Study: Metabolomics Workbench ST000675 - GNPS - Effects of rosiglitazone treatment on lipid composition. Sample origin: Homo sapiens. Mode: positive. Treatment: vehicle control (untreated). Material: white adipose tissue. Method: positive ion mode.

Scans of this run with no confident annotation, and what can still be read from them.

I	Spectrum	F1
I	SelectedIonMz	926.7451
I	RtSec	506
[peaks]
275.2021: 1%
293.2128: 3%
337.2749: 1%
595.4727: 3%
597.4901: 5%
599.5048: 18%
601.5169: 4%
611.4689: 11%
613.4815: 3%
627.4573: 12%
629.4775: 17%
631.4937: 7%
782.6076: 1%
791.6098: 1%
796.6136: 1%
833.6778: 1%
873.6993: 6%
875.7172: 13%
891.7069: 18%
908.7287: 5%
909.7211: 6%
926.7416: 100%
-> Tentative composition C57H100NO8+.
Peaks: m/z 275.2021 C18H27O2+ | m/z 293.2128 C18H29O3+ | m/z 337.2749 C21H37O3+ | m/z 595.4727 C39H63O4+ | m/z 597.4901 C39H65O4+ | m/z 599.5048 C39H67O4+ | m/z 601.5169 C39H69O4+ | m/z 611.4689 C39H63O5+ | m/z 613.4815 C39H65O5+ | m/z 629.4775 C39H65O6+ | m/z 631.4937 C39H67O6+ | m/z 796.6136 C49H82NO7+ | m/z 873.6993 C57H93O6+ | m/z 891.7069 C57H95O7+ | m/z 909.7211 C57H97O8+ | m/z 926.7416 precursor

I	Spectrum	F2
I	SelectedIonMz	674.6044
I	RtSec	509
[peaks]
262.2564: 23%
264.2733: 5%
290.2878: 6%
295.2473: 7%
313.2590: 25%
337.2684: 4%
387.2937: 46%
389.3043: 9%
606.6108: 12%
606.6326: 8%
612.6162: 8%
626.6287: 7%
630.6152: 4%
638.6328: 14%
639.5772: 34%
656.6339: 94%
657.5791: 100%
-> Tentative composition C43H80NO4+. A better scan would help confirm this.

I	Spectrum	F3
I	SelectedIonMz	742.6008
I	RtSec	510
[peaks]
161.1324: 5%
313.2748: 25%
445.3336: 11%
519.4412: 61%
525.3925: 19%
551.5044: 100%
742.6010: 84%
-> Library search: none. Formula candidates: C46H80NO6+ (score 0.32, explains 87%). Fragments with one fitting formula: 161.1324 C12H17+.

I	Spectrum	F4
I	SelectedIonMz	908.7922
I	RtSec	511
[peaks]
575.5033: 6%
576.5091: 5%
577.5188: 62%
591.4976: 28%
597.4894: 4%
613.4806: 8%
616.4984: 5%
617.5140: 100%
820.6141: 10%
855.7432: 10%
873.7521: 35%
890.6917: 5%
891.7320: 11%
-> The ion is C55H106NO8+. Confidence 0.96.
Peaks: m/z 575.5033 C37H67O4+ | m/z 577.5188 C37H69O4+ | m/z 591.4976 C37H67O5+ | m/z 855.7432 C55H99O6+ | m/z 873.7521 C55H101O7+

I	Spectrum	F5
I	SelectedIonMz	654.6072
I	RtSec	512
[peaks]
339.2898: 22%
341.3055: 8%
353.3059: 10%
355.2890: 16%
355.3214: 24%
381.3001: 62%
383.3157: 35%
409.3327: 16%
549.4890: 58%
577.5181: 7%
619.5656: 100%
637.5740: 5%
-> Tentative composition C40H80NO5+. A better scan would help confirm this. Confidence 0.63.
Peaks: m/z 339.2898 C21H39O3+ | m/z 341.3055 C21H41O3+ | m/z 353.3059 C22H41O3+ | m/z 355.3214 C22H43O3+ | m/z 383.3157 C23H43O4+ | m/z 577.5181 C37H69O4+ | m/z 619.5656 C40H75O4+

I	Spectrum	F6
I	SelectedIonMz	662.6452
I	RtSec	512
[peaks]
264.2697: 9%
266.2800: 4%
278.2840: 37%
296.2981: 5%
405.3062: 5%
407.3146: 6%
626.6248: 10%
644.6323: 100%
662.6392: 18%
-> A weak lead: Cer 43:2;O2, C43H83NO3, [M+H]+. Confidence 0.58.
Peaks: m/z 264.2697 C18H34N+ | m/z 278.2840 C19H36N+ | m/z 626.6248 C43H80NO+ | m/z 644.6323 C43H82NO2+ | m/z 662.6392 precursor

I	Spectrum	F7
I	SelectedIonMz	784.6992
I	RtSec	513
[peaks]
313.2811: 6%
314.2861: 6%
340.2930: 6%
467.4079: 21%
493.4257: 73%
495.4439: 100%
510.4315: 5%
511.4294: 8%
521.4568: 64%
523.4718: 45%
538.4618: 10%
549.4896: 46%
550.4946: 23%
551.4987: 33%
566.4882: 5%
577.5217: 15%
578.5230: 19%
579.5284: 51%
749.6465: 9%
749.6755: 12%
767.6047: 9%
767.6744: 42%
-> Tentative composition C47H94NO7+.

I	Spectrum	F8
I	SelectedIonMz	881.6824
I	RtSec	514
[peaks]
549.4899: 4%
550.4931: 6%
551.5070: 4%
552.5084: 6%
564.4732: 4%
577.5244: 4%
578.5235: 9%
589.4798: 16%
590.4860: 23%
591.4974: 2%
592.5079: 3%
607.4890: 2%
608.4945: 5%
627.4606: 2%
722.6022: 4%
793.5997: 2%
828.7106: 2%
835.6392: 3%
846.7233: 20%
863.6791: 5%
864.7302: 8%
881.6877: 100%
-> Tentative composition C53H94NaO8+.
Peaks: m/z 551.5070 C35H67O4+ | m/z 577.5244 C37H69O4+ | m/z 589.4798 C35H66NaO5+ | m/z 607.4890 C35H68NaO6+ | m/z 793.5997 C48H82NaO7+ | m/z 863.6791 C53H92NaO7+ | m/z 881.6877 precursor

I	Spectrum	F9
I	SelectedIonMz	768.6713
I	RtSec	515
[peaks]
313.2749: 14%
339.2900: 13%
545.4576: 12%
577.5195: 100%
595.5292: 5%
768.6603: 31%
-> Tentative composition C46H90NO7+.
Peaks: m/z 313.2749 C19H37O3+ | m/z 339.2900 C21H39O3+ | m/z 577.5195 C37H69O4+ | m/z 595.5292 C37H71O5+

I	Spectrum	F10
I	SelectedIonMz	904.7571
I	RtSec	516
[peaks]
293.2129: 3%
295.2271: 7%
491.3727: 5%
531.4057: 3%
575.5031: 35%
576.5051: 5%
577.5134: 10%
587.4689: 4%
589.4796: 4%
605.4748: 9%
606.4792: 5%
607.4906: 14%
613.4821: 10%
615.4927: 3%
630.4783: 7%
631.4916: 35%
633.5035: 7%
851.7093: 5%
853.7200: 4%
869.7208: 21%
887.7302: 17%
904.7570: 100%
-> Tentative composition C55H102NO8+.
Peaks: m/z 293.2129 C18H29O3+ | m/z 295.2271 C18H31O3+ | m/z 491.3727 C30H51O5+ | m/z 531.4057 C33H55O5+ | m/z 575.5031 C37H67O4+ | m/z 587.4689 C37H63O5+ | m/z 631.4916 C39H67O6+ | m/z 851.7093 C55H95O6+ | m/z 853.7200 C54H95NO6+• | m/z 869.7208 C55H97O7+ | m/z 904.7570 precursor

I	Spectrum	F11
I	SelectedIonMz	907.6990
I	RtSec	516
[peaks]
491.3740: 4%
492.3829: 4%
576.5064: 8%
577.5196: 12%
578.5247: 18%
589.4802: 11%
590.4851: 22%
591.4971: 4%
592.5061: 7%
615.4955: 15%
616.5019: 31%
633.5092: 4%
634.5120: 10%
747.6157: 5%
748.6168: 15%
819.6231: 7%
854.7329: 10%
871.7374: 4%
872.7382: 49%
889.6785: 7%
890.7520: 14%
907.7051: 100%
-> The ion is C55H96NaO8+. This ion alone may not settle the call. Confidence 0.95.
Peaks: m/z 589.4802 C35H66NaO5+ | m/z 615.4955 C37H68NaO5+ | m/z 907.7051 precursor

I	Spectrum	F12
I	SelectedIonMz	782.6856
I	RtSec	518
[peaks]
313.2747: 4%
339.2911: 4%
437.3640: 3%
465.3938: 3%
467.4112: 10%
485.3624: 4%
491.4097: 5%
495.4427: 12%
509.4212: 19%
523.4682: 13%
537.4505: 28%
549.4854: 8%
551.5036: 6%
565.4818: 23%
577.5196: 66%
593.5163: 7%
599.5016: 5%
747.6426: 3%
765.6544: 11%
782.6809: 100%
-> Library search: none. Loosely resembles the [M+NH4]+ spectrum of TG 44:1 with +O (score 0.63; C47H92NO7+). No formula scored well.

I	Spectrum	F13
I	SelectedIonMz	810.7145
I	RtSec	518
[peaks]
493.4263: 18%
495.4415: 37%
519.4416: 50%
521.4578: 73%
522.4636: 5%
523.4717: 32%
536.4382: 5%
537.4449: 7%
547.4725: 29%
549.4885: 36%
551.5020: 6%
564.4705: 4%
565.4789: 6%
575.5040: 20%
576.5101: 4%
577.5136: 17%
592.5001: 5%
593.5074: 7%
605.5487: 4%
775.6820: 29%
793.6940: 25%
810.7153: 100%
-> Tentative composition C49H96NO7+.
Peaks: m/z 493.4263 C31H57O4+ | m/z 495.4415 C31H59O4+ | m/z 521.4578 C33H61O4+ | m/z 523.4717 C33H63O4+ | m/z 549.4885 C35H65O4+ | m/z 551.5020 C35H67O4+ | m/z 605.5487 C39H73O4+ | m/z 775.6820 C49H91O6+ | m/z 793.6940 C49H93O7+ | m/z 810.7153 precursor

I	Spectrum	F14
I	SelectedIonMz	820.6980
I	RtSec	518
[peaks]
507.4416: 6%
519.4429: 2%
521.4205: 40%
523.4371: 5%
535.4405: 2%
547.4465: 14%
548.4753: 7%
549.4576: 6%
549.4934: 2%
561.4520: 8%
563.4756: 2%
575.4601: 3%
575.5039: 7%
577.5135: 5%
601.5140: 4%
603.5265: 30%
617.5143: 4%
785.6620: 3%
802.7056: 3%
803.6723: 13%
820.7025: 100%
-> Tentative composition C50H94NO7+. Confidence 0.85.
Peaks: m/z 507.4416 C32H59O4+ | m/z 519.4429 C33H59O4+ | m/z 521.4205 C32H57O5+ | m/z 523.4371 C32H59O5+ | m/z 535.4405 C33H59O5+ | m/z 561.4520 C35H61O5+ | m/z 575.5039 C37H67O4+ | m/z 603.5265 C38H69NO4+• | m/z 617.5143 C39H69O5+ | m/z 820.7025 precursor

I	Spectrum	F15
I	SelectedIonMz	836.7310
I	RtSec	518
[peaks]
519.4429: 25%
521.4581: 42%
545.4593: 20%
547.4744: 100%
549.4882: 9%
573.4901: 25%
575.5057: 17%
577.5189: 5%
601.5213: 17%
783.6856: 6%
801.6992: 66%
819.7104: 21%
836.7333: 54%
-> Tentative composition C51H98NO7+.
Peaks: m/z 519.4429 C33H59O4+ | m/z 521.4581 C33H61O4+ | m/z 547.4744 C35H63O4+ | m/z 549.4882 C35H65O4+ | m/z 575.5057 C37H67O4+ | m/z 577.5189 C37H69O4+ | m/z 783.6856 C51H91O5+ | m/z 801.6992 C51H93O6+ | m/z 819.7104 C51H95O7+ | m/z 836.7333 precursor

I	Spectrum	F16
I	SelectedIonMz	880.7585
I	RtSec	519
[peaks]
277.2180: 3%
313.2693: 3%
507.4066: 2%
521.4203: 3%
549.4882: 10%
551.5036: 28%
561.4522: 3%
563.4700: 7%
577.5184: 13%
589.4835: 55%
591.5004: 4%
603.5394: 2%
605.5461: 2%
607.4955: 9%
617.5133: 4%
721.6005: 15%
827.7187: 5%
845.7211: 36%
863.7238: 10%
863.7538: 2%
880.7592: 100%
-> The ion is C53H102NO8+. Confidence 0.97.
Peaks: m/z 277.2180 C18H29O2+ | m/z 507.4066 C31H55O5+ | m/z 521.4203 C32H57O5+ | m/z 549.4882 C35H65O4+ | m/z 551.5036 C35H67O4+ | m/z 563.4700 C35H63O5+ | m/z 577.5184 C37H69O4+ | m/z 591.5004 C37H67O5+ | m/z 603.5394 C39H71O4+ | m/z 607.4955 C37H67O6+ | m/z 721.6005 C44H81O7+ | m/z 827.7187 C53H95O6+ | m/z 845.7211 C53H97O7+ | m/z 880.7592 precursor

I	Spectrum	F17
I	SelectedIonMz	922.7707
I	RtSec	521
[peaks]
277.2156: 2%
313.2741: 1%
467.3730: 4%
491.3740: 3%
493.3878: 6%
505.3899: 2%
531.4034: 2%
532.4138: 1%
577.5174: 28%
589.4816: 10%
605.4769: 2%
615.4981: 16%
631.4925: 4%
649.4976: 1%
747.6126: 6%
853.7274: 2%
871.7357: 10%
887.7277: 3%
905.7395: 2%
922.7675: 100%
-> Tentative composition C55H104NO9+.
Peaks: m/z 277.2156 C18H29O2+ | m/z 313.2741 C19H37O3+ | m/z 467.3730 C28H51O5+ | m/z 491.3740 C30H51O5+ | m/z 493.3878 C30H53O5+ | m/z 505.3899 C31H53O5+ | m/z 577.5174 C37H69O4+ | m/z 589.4816 C37H65O5+ | m/z 605.4769 C37H65O6+ | m/z 747.6126 C46H83O7+ | m/z 922.7675 precursor

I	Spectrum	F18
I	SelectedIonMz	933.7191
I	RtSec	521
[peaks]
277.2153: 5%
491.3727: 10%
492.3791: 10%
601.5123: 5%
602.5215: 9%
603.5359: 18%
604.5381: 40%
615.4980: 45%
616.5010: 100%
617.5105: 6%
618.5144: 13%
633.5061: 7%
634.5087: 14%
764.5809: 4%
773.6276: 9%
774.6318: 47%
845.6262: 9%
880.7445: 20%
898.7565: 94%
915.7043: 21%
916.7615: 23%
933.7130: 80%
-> Tentative composition C57H98NaO8+. This ion alone may not settle the call.

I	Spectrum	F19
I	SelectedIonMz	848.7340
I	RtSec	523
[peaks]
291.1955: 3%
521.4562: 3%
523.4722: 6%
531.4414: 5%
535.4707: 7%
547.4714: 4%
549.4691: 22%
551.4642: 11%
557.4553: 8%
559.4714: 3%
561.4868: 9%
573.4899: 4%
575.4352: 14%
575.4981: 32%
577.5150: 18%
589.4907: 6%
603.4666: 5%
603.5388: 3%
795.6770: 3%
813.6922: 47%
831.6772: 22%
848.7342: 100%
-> Tentative composition C52H98NO7+. A better scan would help confirm this.

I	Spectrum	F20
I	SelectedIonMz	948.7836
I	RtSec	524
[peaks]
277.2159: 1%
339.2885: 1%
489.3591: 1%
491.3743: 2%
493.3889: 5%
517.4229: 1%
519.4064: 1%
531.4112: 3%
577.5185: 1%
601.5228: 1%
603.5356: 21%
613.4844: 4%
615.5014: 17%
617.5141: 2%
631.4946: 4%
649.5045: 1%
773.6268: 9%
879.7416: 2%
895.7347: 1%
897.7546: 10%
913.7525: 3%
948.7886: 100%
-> Tentative composition C57H106NO9+.
Peaks: m/z 277.2159 C18H29O2+ | m/z 339.2885 C21H39O3+ | m/z 489.3591 C30H49O5+ | m/z 491.3743 C30H51O5+ | m/z 493.3889 C30H53O5+ | m/z 519.4064 C32H55O5+ | m/z 577.5185 C37H69O4+ | m/z 601.5228 C39H69O4+ | m/z 603.5356 C39H71O4+ | m/z 615.5014 C39H67O5+ | m/z 617.5141 C39H69O5+ | m/z 631.4946 C39H67O6+ | m/z 649.5045 C39H69O7+ | m/z 773.6268 C48H85O7+ | m/z 913.7525 C57H101O8+ | m/z 948.7886 precursor

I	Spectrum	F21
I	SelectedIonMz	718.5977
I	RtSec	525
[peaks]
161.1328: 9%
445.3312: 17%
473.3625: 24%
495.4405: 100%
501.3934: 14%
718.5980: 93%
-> [M+NH4]+ of C44H76O6; a weak lead is (3-hexadecanoyloxy-2-octadecanoyloxypropyl) benzoate, CCCCCCCCCCCCCCCCCC(=O)OC(COC(=O)CCCCCCCCCCCCCCC)COC(=O)c1ccccc1 or something close to it. Confidence 0.51.
Peaks: m/z 161.1328 C12H17+ | m/z 445.3312 C28H45O4+ | m/z 473.3625 C30H49O4+ | m/z 495.4405 C31H59O4+ | m/z 501.3934 C32H53O4+ | m/z 718.5980 precursor

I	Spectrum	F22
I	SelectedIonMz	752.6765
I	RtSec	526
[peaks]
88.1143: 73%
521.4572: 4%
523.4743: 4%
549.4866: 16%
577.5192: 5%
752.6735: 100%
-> The ion is C46H90NO6+.
